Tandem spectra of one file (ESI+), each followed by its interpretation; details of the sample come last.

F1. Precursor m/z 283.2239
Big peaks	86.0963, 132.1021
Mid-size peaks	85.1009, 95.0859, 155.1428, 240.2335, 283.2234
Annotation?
Fragments with one fitting formula: 85.1009 C6H13+. Eluted at 673 s.

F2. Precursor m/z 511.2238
Big peaks	119.0856 [C9H11+], 511.2245 [C29H36O6P+ precursor]
Mid-size peaks	83.0490 [C5H7O+], 91.0542 [C7H7+], 120.0890, 175.0151 [C6H8O4P+], 215.0469 [C9H12O4P+], 393.1462
Small peaks	101.0596 [C5H9O2+], 315.1008, 333.1237, 394.1477, 433.1781
Annotation?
Best ion formula, uncertain: C29H36O6P+. Confidence 0.78. Eluted at 697 s.
Possible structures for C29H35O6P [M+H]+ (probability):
0.10 CC(C)(c1ccccc1)c1ccc(OP2(=O)OCC(CO)(CO)CO2)c(C(C)(C)c2ccccc2)c1 (in silico)
0.90 not listed

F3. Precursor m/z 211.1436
Big peaks	211.1439 [C11H19N2O2+ precursor]
Mid-size peaks	70.0651 [C4H8N+], 86.0959 [C5H12N+], 97.9915, 98.0597 [C5H8NO+], 131.0853 [C10H11+ loss of CH8N2O2], 143.0854, 147.0820, 154.0731 [C7H10N2O2+•], 156.0868, 173.1331, 174.0983, 183.1482
Best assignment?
Likely formula C11H18N2O2 ([M+H]+, ion C11H19N2O2+). Likely class: Carboxylic acids and derivatives. Confidence 0.84. Eluted at 782 s.
Possible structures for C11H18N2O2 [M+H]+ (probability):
0.39 Cyclo(proline-leucine), CC(C)CC1NC(=O)C2CCCN2C1=O
0.61 not listed

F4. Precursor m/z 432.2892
Big peaks	106.0652 [C7H8N+], 134.0598 [C8H8NO+], 432.2893 [C29H38NO2+ precursor]
Mid-size peaks	123.0800 [C8H11O+], 145.0974, 146.0966 [C10H12N+], 150.0546 [C8H8NO2+], 159.1166 [C12H15+], 174.0910 [C11H12NO+], 414.2807
Small peaks	81.0690 [C6H9+], 93.0695 [C7H9+], 95.0854 [C7H11+], 105.0697 [C8H9+], 107.0690, 107.0845 [C8H11+], 109.0649 [C7H9O+], 118.0648 [C8H8N+], 119.0860 [C9H11+], 121.1013, 133.1001 [C10H13+], 135.0627, 144.0804, 147.1164 [C11H15+], 148.0755, 149.0957 [C10H13O+], 151.1110 [C10H15O+], 157.1007, 160.1129, 172.1108, 175.1114 [C12H15O+], 188.1065 [C12H14NO+], 200.1075 [C13H14NO+], 225.1629, 404.2929 [C28H38NO+ loss of CO]
What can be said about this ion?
Best ion formula, uncertain: C29H38NO2+. This scan alone may not settle the call. Confidence 0.75. Eluted at 789 s.
Possible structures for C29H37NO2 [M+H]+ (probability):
0.12 Aglepristone, CC=CC1(O)CCC2C3CCC4=CC(=O)CCC4=C3C(c3ccc(N(C)C)cc3)CC21C
0.03 CC#CC1(O)CCC2C3CCC4=CC(=O)CCC4(C)C3C(c3ccc(NC)cc3)CC21C
0.85 not listed

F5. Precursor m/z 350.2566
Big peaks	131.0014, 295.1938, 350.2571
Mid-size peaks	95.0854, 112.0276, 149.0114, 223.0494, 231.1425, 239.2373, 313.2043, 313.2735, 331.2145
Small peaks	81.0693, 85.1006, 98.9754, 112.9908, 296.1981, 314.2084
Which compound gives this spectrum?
Fragments with one fitting formula: 95.0854 C7H11+, 85.1006 C6H13+, 81.0693 C6H9+. Eluted at 882 s.

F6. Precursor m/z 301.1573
Big peaks	103.0540 [C8H7+], 105.0695 [C8H9+], 117.0695 [C9H9+], 145.0645 [C10H9O+], 223.1113 [C16H15O+ loss of C6H6], 301.1581 [C22H21O+ precursor]
Mid-size peaks	91.0542 [C7H7+], 115.0543 [C9H7+], 165.0693 [C13H9+], 167.0853 [C13H11+], 180.0930, 181.0638 [C13H9O+], 194.0722, 195.0801 [C14H11O+], 208.0880, 224.1149
Small peaks	104.0569, 106.0728, 107.0489, 118.0728, 129.0687, 146.0666, 195.1181
What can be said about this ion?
Best ion formula, uncertain: C22H21O+. Confidence 0.84. Eluted at 913 s.

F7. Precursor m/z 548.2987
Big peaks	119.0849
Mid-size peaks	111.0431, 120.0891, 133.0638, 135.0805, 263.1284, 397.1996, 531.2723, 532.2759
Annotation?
Precursor loses NH3 to 531.2723. Fragments with one fitting formula: 135.0805 C9H11O+, 119.0849 C9H11+. Formula candidates: C26H47NO9P+, score 0.21. Eluted at 925 s.

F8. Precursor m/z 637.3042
Big peaks	337.0239, 393.0866 [C15H23O8P2+], 581.2434 [C29H43O8P2+ loss of C4H8], 637.3055 [C33H51O8P2+ precursor]
Mid-size peaks	83.0488 [C5H7O+], 147.1166 [C11H15+], 239.0467 [C11H12O4P+], 295.1103, 338.0275, 394.0900, 469.1178 [C21H27O8P2+], 525.1809 [C25H35O8P2+], 526.1843, 582.2472
Small peaks	91.0537, 148.1201, 161.1324, 163.0150 [C5H8O4P+], 175.0150, 189.1640, 227.0468, 240.0504, 260.9921, 470.1228
Best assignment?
Best ion formula, uncertain: C33H51O8P2+. Confidence 0.58. Eluted at 944 s.
Possible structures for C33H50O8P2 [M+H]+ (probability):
0.47 CC(C)(C)c1ccc(OP2(=O)OCC3(CO2)COP(=O)(Oc2ccc(C(C)(C)C)cc2C(C)(C)C)OC3)c(C(C)(C)C)c1
0.53 not listed

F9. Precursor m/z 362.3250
Big peaks	283.2626 [C18H35O2+ loss of C2H9NO2]
Mid-size peaks	95.0845 [C7H11+], 126.0436, 145.0164, 163.0273, 284.2661, 345.2985 [C20H41O4+ loss of NH3]
Small peaks	85.1013 [C6H13+], 295.1914
What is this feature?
Tentatively 2-(2-hydroxyethoxy)ethyl hexadecanoate, CCCCCCCCCCCCCCCC(=O)OCCOCCO or a related isomer (C20H40O4, [M+NH4]+). Likely class: Fatty Acyls. Confidence 0.68. Eluted at 955 s.
Possible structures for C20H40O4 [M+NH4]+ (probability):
0.68 2-(2-hydroxyethoxy)ethyl hexadecanoate, CCCCCCCCCCCCCCCC(=O)OCCOCCO
0.03 2-(2-hydroxyethoxy)ethyl 2-hexyldecanoate, CCCCCCCCC(CCCCCC)C(=O)OCCOCCO
0.29 not listed

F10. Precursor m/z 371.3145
Big peaks	309.2784 [C20H37O2+ loss of C2H6O2]
Mid-size peaks	79.0540 [C6H7+], 81.0695 [C6H9+], 83.0850 [C6H11+], 93.0693 [C7H9+], 95.0851 [C7H11+], 97.1006 [C7H13+], 107.0854 [C8H11+], 109.1008 [C8H13+], 121.1007 [C9H13+], 135.1162 [C10H15+], 247.2423, 265.2522 [C18H33O+], 310.2819
Small peaks	67.0536, 69.0695, 97.0647, 99.0435, 123.1163, 149.1323, 266.2545, 371.3159 [C22H43O4+ precursor]
Identity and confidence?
Tentatively 2-(2-hydroxyethoxy)ethyl (Z)-octadec-9-enoate, CCCCCCCCC=CCCCCCCCC(=O)OCCOCCO or a related isomer (C22H42O4, [M+H]+). Likely class: Fatty Acyls. Confidence 0.57. Eluted at 973 s.
Possible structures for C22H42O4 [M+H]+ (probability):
0.57 2-(2-hydroxyethoxy)ethyl (Z)-octadec-9-enoate, CCCCCCCCC=CCCCCCCCC(=O)OCCOCCO
0.43 not listed

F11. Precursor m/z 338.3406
Big peaks	256.2635 [C16H34NO+ loss of C6H10], 338.3415 [C22H44NO+ precursor]
Mid-size peaks	88.0753 [C4H10NO+], 102.0910 [C5H12NO+], 257.2667
Small peaks	83.0852, 116.1066
What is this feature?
[M+H]+ of C22H43NO; probably N-cyclohexylhexadecanamide, CCCCCCCCCCCCCCCC(=O)NC1CCCCC1 or a near isomer. Likely class: Fatty Acyls. Confidence 0.75. Eluted at 1047 s.
Possible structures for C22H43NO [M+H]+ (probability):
0.75 N-cyclohexylhexadecanamide, CCCCCCCCCCCCCCCC(=O)NC1CCCCC1
0.25 not listed

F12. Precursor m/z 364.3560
Big peaks	364.3575 [C24H46NO+ precursor]
Mid-size peaks	83.0854 [C6H11+], 97.1010 [C7H13+]
Small peaks	69.0697 [C5H9+], 71.0855 [C5H11+], 72.0802 [C4H10N+], 79.0540 [C6H7+], 81.0697 [C6H9+], 84.0880, 85.1009 [C6H13+], 86.0599 [C4H8NO+], 86.0961 [C5H12N+], 93.0696 [C7H9+], 95.0852 [C7H11+], 97.0646 [C6H9O+], 98.1036, 100.0755 [C5H10NO+], 100.1124 [C6H14N+], 107.0855 [C8H11+], 109.1007 [C8H13+], 111.0800 [C7H11O+], 111.1168 [C8H15+], 114.0913 [C6H12NO+], 121.1012 [C9H13+], 125.0959 [C8H13O+], 128.1070 [C7H14NO+], 135.1169 [C10H15+], 139.1120 [C9H15O+], 142.1230 [C8H16NO+], 149.1331 [C11H17+], 153.1275 [C10H17O+], 156.1384 [C9H18NO+], 163.1478 [C12H19+], 240.2684 [C16H34N+], 247.2408 [C18H31+], 282.2794 [C18H36NO+ loss of C6H10]
What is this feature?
Tentatively the lipid FA 18:1 amide of cyclohexylamine (C24H45NO, [M+H]+). Confidence 0.51. Eluted at 1062 s.

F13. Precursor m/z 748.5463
Big peaks	386.3396 [C26H44NO+]
Mid-size peaks	387.3432, 607.5311 [C38H71O5+], 748.5505 [C40H79NO9P+ precursor]
Small peaks	95.0855, 239.2378, 313.2724, 608.5317
Identity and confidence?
Best ion formula, uncertain: C40H79NO9P+. Confidence 0.63. Eluted at 1062 s.

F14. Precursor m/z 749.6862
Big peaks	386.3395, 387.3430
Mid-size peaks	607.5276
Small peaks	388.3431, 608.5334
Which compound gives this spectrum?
Likely formula C24H45NO ([2M+Na]+, ion C48H90N2NaO2+). Another ion of the same compound would help confirm this. Confidence 0.80. Eluted at 1064 s.

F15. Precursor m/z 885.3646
Big peaks	119.0852 [C9H11+], 184.0734 [C9H12O4+•], 885.3703 [C53H59O8P2+ precursor]
Mid-size peaks	91.0540 [C7H7+], 120.0886, 377.0568, 649.2137, 689.2446, 767.2943 [C51H44O5P+], 807.3195 [C47H53O8P2+ loss of C6H6]
Small peaks	83.0484, 337.0248, 455.1039, 495.1370, 571.1650, 690.2507, 768.2951
Annotation?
[M+H]+ of C53H58O8P2; best candidate, uncertain: CC(C)(c1ccccc1)c1ccc(OP2(=O)OCC3(CO2)COP(=O)(Oc2ccc(C(C)(C)c4ccccc4)cc2C(C)(C)c2ccccc2)OC3)c(C(C)(C)c2ccccc2)c1. This scan alone may not settle the call. Confidence 0.52. Eluted at 1074 s.
Possible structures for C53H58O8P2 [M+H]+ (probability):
0.52 CC(C)(c1ccccc1)c1ccc(OP2(=O)OCC3(CO2)COP(=O)(Oc2ccc(C(C)(C)c4ccccc4)cc2C(C)(C)c2ccccc2)OC3)c(C(C)(C)c2ccccc2)c1
0.48 not listed

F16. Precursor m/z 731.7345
Big peaks	366.3730 [C24H48NO+]
Mid-size peaks	284.2953 [C18H38NO+], 367.3770
Small peaks	285.2985, 368.3783
Best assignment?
Best ion formula, uncertain: C48H95N2O2+. Confidence 0.78. Eluted at 1126 s.

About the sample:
Sample origin: Burkholderia
Instrument: impact
Time: 48 h
Medium: LB
Extract: solid-phase extraction
Strain: Burkholderia thailandensis E264
Data set: Burkholderia trimethoprim LB
